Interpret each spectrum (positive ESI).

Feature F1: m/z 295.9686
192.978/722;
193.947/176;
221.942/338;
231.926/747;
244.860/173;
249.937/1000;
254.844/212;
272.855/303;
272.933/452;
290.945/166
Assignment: Reads as inorganic or metal-containing ion. Confidence 0.65. Observed at 0.8 min.

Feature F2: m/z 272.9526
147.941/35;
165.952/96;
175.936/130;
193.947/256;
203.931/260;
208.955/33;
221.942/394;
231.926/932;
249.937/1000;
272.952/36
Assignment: Reads as inorganic or metal-containing ion. Confidence 0.80. Observed at 0.8 min.

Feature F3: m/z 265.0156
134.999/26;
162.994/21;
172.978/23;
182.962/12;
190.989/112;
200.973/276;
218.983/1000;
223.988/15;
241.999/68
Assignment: Reads as metal adduct ion. Confidence 0.66. Observed at 0.8 min.

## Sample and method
Source given for the study: environmental samples
Acquired on: Q Exactive
Preparation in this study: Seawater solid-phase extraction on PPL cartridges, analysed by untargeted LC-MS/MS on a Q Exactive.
Material: coastal sea water DOM
Extract: PPL solid-phase extraction
Project: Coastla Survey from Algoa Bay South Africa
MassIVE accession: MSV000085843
